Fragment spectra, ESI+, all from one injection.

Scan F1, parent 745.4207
56.050 4 C3H6N+
60.045 5 C2H6NO+
69.070 6 C5H9+
70.066 59 C4H8N+
72.081 12 C4H10N+
74.061 4
84.045 13 C4H6NO+
84.081 19 C5H10N+
86.097 100 C5H12N+
102.055 6 C4H8NO2+
110.071 6 C5H8N3+
112.087 12 C5H10N3+
113.071 3
115.087 13 C5H11N2O+
129.102 12 C6H13N2O+
130.050 6 C5H8NO3+
147.076 5 C5H11N2O3+
211.155 7 C10H19N4O+
225.123 7
253.166 16
399.235 5
745.419 36 C31H57N10O11+ (precursor)
Assignment: Ion formula probably C31H57N10O11+. Confidence 0.57. Observed at 2.2 min.

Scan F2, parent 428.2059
60.081 6 C3H10N+
86.097 28 C5H12N+
104.107 5 C5H14NO+
125.000 17 C2H6O4P+
184.073 100 C5H15NO4P+
428.204 9 C17H35NO9P+ (precursor)
Assignment: Likely the lipid LPC 9:1;O2 (C17H34NO9P, [M+H]+). Confidence 0.77. Observed at 2.2 min.

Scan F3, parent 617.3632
56.050 3
60.045 6 C2H6NO+
69.070 6 C5H9+
70.066 49 C4H8N+
72.081 13 C4H10N+
84.045 7 C4H6NO+
84.081 14 C5H10N+
86.097 100 C5H12N+
102.055 4
110.071 6 C5H8N3+
112.087 13 C5H10N3+
115.087 12 C5H11N2O+
120.081 3
129.102 7 C6H13N2O+
211.155 6 C10H19N4O+
225.123 5
253.165 11
399.235 6
617.361 84 C26H49N8O9+ (precursor)
Assignment: Likely formula C26H48N8O9 ([M+H]+, ion C26H49N8O9+). Confidence 0.76. Observed at 2.2 min.

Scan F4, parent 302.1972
55.055 4 C4H7+
60.081 11 C3H10N+
79.055 4 C6H7+
81.070 93 C6H9+
85.029 14 C4H5O2+
86.097 7 C5H12N+
99.081 82 C6H11O+
144.102 3
159.102 3
243.122 7 C12H19O5+ loss of C3H9N
302.196 100 C15H28NO5+ (precursor)
Assignment: Likely formula C15H27NO5 ([M+H]+, ion C15H28NO5+). Confidence 0.75. Observed at 2.2 min.
Chance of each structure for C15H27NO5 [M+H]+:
- CC1CCCC(CC(=O)OC(CC(=O)[O-])C[N+](C)(C)C)O1 (in silico) 0.12
- not listed 0.88

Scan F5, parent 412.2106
60.081 6 C3H10N+
86.097 30 C5H12N+
104.107 5 C5H14NO+
125.000 19 C2H6O4P+
184.073 100 C5H15NO4P+
412.209 10 C17H35NO8P+ (precursor)
Assignment: Tentatively the lipid LPC 9:1;O (C17H34NO8P, [M+H]+). Confidence 0.74. Observed at 2.2 min.

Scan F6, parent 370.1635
55.055 3
57.034 7 C3H5O+
62.061 14 C2H8NO+
67.055 40 C5H7+
70.066 8 C4H8N+
72.081 3
81.070 5 C6H9+
83.086 4
84.081 8 C5H10N+
86.097 14 C5H12N+
91.055 3
95.086 3
98.985 3
109.101 48 C8H13+
110.071 13
119.086 3
129.102 4
155.010 5 C3H8O5P+
155.107 7 C9H15O2+
156.077 3
173.117 14 C9H17O3+
180.138 5 C11H18NO+
198.149 6 C11H20NO2+
229.143 100 C12H21O4+
309.109 17 C12H22O7P+ loss of C2H7NO
334.141 12 C14H25NO6P+ loss of 2 H2O
352.151 29 C14H27NO7P+ loss of H2O
370.161 4 C14H29NO8P+ (precursor)
Assignment: Tentatively the lipid LPE 9:1;O (C14H28NO8P, [M+H]+). Confidence 0.94. Observed at 2.2 min.

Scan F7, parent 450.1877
55.055 4
56.050 3
60.081 4 C3H10N+
70.066 17 C4H8N+
72.081 10 C4H10N+
84.045 5 C4H6NO+
84.081 11 C5H10N+
86.097 40 C5H12N+
97.102 5 C7H13+
104.107 100 C5H14NO+
110.072 6
120.081 5 C8H10N+
125.096 5 C8H13O+
129.102 7
146.982 18 C2H5NaO4P+
184.074 4
245.138 6 C12H21O5+
267.120 10 C12H20NaO5+
391.113 51 C14H25NaO9P+ loss of C3H9N
450.185 43 C17H34NNaO9P+ (precursor)
Assignment: Tentatively the lipid LPC 9:1;O2 (C17H34NO9P, [M+Na]+). Confidence 0.51. Observed at 2.2 min.

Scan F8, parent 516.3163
60.045 7 C2H6NO+
69.070 6 C5H9+
70.066 33 C4H8N+
72.081 6 C4H10N+
84.081 5 C5H10N+
86.097 100 C5H12N+
112.087 8 C5H10N3+
115.087 7 C5H11N2O+
158.092 4 C6H12N3O2+
175.119 9 C6H15N4O2+
225.123 4 C11H17N2O3+
253.165 4
257.160 6
271.176 3
417.245 16 C17H33N6O6+ loss of C5H9NO
516.314 87 C22H42N7O7+ (precursor)
Assignment: Likely formula C22H41N7O7 ([M+H]+, ion C22H42N7O7+). Confidence 0.85. Observed at 2.2 min.

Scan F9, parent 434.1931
55.055 3
56.050 4
57.034 4
67.055 23 C5H7+
70.066 20 C4H8N+
71.074 6
72.081 11 C4H10N+
84.045 6 C4H6NO+
84.081 14 C5H10N+
86.097 57 C5H12N+
104.107 73 C5H14NO+
109.101 27 C8H13+
110.071 7
116.071 3
120.081 6 C8H10N+
129.102 9
146.982 40 C2H5NaO4P+
155.107 4
173.117 7 C9H17O3+
229.143 12 C12H21O4+
251.125 32 C12H20NaO4+
375.117 100 C14H25NaO8P+ loss of C3H9N
434.191 47 C17H34NNaO8P+ (precursor)
Assignment: Tentatively the lipid LPC 9:1;O (C17H34NO8P, [M+Na]+). Confidence 0.50. Observed at 2.2 min.

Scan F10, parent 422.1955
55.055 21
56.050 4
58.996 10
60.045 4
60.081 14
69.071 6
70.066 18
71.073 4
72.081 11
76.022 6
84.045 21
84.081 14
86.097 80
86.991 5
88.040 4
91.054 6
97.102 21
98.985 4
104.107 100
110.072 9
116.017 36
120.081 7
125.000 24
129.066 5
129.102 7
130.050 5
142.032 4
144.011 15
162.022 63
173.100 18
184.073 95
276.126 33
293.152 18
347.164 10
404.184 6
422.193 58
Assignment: Ranked ion formulas (unconfirmed): C17H32N3O7S+ (score 0.20, explains 95%). By mass alone: 120.081 C8H10N+, 104.107 C5H14NO+, 97.102 C7H13+, 91.054 C7H7+, 86.097 C5H12N+, 84.081 C5H10N+, 84.045 C4H6NO+, 72.081 C4H10N+, 70.066 C4H8N+, 69.071 C5H9+, 60.081 C3H10N+, 55.055 C4H7+. Often a marker: 104.107 (choline), 84.045 (glutamate or glutamine fragment), 70.066 (proline immonium); isomers are possible. Observed at 2.3 min.

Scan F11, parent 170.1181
55.055 66 C4H7+
55.935 14
56.965 13
57.071 16 C4H9+
67.055 27 C5H7+
69.070 14 C5H9+
72.045 14 C3H6NO+ loss of C6H10O
79.055 47 C6H7+ loss of C3H9NO2
81.070 24 C6H9+ loss of C3H7NO2
83.086 76 C6H11+ loss of C3H5NO2
86.061 25 C4H8NO+ loss of C5H8O
92.050 42 C6H6N+ loss of C3H10O2
93.058 64 C6H7N+•
93.070 19 C7H9+ loss of C2H7NO2
97.101 84 C7H13+ loss of C2H3NO2
99.081 22 C6H11O+ loss of C3H5NO
100.076 14 C5H10NO+ loss of C4H6O
106.065 12 C7H8N+ loss of C2H8O2
107.086 78 C8H11+ loss of CH5NO2
110.061 16 C6H8NO+ loss of C3H8O
124.076 38 C7H10NO+ loss of C2H6O
124.112 38 C8H14N+ loss of CH2O2
125.096 69 C8H13O+ loss of CH3NO
126.055 50 C6H8NO2+ loss of C3H8
128.070 14 C6H10NO2+ loss of C3H6
128.951 100
131.036 15
135.080 28 C9H11O+ loss of H2O + NH3
138.063 21
142.058 14
142.122 37 C8H16NO+ loss of CO
146.961 53
152.071 30
152.107 14 C9H14NO+ loss of H2O
153.091 24 C9H13O2+ loss of NH3
170.117 65 C9H16NO2+ (precursor)
Assignment: Composition C9H16NO2+; not identified further. Confidence 0.99. Observed at 2.3 min.

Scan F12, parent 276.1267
56.050 9 C3H6N+
58.996 11 C2H3S+
67.055 9 C5H7+
69.070 5 C5H9+
74.007 3 C2H4NS+
76.022 6 C2H6NS+
79.055 4 C6H7+
81.070 4 C6H9+
86.006 12 C3H4NS+
86.990 8 C3H3OS+
87.027 2 C4H7S+
91.055 6 C7H7+
93.070 13 C7H9+
95.086 5 C7H11+
97.011 13 C5H5S+
105.001 4 C3H5O2S+
107.086 5 C8H11+
109.101 11 C8H13+
119.086 3 C9H11+
125.042 2 C7H9S+
132.011 14 C4H6NO2S+
135.081 5 C9H11O+
137.096 4 C9H13O+
151.058 4 C9H11S+
154.123 15 C9H16NO+
169.068 2 C9H13OS+
172.133 6 C9H18NO2+
177.073 2 C11H13S+ loss of CH9NO4
195.084 5 C11H15OS+ loss of CH7NO3
212.110 18 C11H18NOS+ loss of CH2O2 + H2O
213.095 3 C11H17O2S+ loss of CH5NO2
223.078 3
230.121 12 C11H20NO2S+ loss of CH2O2
258.115 13 C12H20NO3S+ loss of H2O
259.099 7 C12H19O4S+ loss of NH3
276.126 100 C12H22NO4S+ (precursor)
Assignment: Tentatively 2-(7-carboxyheptyl)-1,3-thiazolidine-4-carboxylic acid, O=C(O)CCCCCCCC1NC(C(=O)O)CS1 (C12H21NO4S, [M+H]+). Likely class: Carboxylic acids and derivatives. Confidence 0.68. Observed at 2.3 min.
Chance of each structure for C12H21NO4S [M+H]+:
- 2-(7-carboxyheptyl)-1,3-thiazolidine-4-carboxylic acid, O=C(O)CCCCCCCC1NC(C(=O)O)CS1 0.68
- not listed 0.32

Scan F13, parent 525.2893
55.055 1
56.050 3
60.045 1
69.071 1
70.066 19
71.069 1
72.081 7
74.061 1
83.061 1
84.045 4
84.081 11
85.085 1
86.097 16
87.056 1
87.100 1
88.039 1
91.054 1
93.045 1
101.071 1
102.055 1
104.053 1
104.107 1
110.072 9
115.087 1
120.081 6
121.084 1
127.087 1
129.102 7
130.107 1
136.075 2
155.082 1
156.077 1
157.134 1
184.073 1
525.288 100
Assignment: By mass alone: 120.081 C8H10N+, 115.087 C5H11N2O+, 110.072 C5H8N3+, 104.107 C5H14NO+, 102.055 C4H8NO2+, 88.039 C3H6NO2+, 87.056 C3H7N2O+, 86.097 C5H12N+, 84.081 C5H10N+, 84.045 C4H6NO+, 83.061 C4H7N2+, 74.061 C3H8NO+, 72.081 C4H10N+, 70.066 C4H8N+, 60.045 C2H6NO+, 56.050 C3H6N+, 55.055 C4H7+. Often a marker: 120.081 (phenylalanine immonium), 110.072 (histidine immonium), 84.081 (lysine or pipecolate immonium); isomers are possible. Observed at 2.3 min.

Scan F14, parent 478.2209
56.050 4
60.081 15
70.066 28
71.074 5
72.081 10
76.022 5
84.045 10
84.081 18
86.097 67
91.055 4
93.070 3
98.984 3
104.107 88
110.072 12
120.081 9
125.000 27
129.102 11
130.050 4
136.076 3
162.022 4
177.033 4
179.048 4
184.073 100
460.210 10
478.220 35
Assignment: By mass alone: 120.081 C8H10N+, 104.107 C5H14NO+, 86.097 C5H12N+, 84.081 C5H10N+, 84.045 C4H6NO+, 72.081 C4H10N+, 70.066 C4H8N+, 60.081 C3H10N+. Often a marker: 104.107 (choline), 84.081 (lysine or pipecolate immonium), 70.066 (proline immonium); isomers are possible. Observed at 2.3 min.

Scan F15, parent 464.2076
55.055 14 C4H7+
56.050 6 C3H6N+
58.996 8 C2H3S+
67.055 6 C5H7+
69.071 18 C5H9+
70.066 32 C4H8N+
72.081 21 C4H10N+
76.022 35 C2H6NS+
79.055 8 C6H7+
81.070 7 C6H9+
83.050 12 C5H7O+
84.045 34 C4H6NO+
84.081 28 C5H10N+
86.097 42 C5H12N+
93.070 17 C7H9+
95.086 20 C7H11+
97.065 15 C6H9O+
110.072 18 C5H8N3+
115.021 18 C5H7OS+
116.017 13 C4H6NOS+
120.081 21 C8H10N+
121.102 6 C9H13+
129.102 16 C6H13N2O+
130.050 17 C5H8NO3+
139.112 49 C9H15O+
162.022 24 C5H8NO3S+
171.084 38 C9H15OS+
177.033 13
179.049 39 C5H11N2O3S+
214.126 14 C11H20NOS+
231.043 19
233.058 10
308.091 25 C10H18N3O6S+
317.153 100 C14H25N2O4S+
389.174 10 C17H29N2O6S+ loss of C2H5NO2
446.195 16 C19H32N3O7S+ loss of H2O
Assignment: [M+H]+ of C19H33N3O8S; a weak lead is 4-hydroxynonenal glutathione, CCCCCC(O)C(CC=O)SCC(NC(=O)CCC(N)C(=O)O)C(=O)NCC(=O)O or something close to it. A better scan would help confirm this. Confidence 0.63. Observed at 2.3 min.
Chance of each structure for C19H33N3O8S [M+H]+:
- GSHNA, CCCCCC1OC(O)CC1SCC(NC(=O)CCC(N)C(=O)O)C(=O)NCC(=O)O 0.26
- 4-hydroxynonenal glutathione, CCCCCC(O)C(CC=O)SCC(NC(=O)CCC(N)C(=O)O)C(=O)NCC(=O)O 0.21
- not listed 0.53

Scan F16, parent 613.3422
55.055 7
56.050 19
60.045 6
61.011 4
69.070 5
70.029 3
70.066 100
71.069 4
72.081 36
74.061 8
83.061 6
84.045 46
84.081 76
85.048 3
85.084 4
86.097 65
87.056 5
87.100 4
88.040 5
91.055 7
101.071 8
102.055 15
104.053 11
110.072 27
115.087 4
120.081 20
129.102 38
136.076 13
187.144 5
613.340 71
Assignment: By mass alone: 120.081 C8H10N+, 110.072 C5H8N3+, 102.055 C4H8NO2+, 101.071 C4H9N2O+, 91.055 C7H7+, 88.040 C3H6NO2+, 87.056 C3H7N2O+, 86.097 C5H12N+, 84.081 C5H10N+, 84.045 C4H6NO+, 83.061 C4H7N2+, 74.061 C3H8NO+, 72.081 C4H10N+, 70.066 C4H8N+, 60.045 C2H6NO+, 56.050 C3H6N+, 55.055 C4H7+. Often a marker: 120.081 (phenylalanine immonium), 110.072 (histidine immonium), 86.097 (leucine or isoleucine immonium); isomers are possible. Observed at 2.3 min.

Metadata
Sample origin: Golden Syrian hamster
MS platform: Q Exactive Plus
Preparation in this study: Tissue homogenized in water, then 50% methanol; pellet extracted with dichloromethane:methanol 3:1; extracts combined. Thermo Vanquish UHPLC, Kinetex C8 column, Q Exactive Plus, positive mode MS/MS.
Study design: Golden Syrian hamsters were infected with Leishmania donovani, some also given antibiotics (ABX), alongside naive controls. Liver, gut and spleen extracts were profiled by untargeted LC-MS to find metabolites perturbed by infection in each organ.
Run details: material: liver; health: infected with Leishmania donovani; method: C8 column, positive mode, Q Exactive Plus; treatment: no antibiotics
Title: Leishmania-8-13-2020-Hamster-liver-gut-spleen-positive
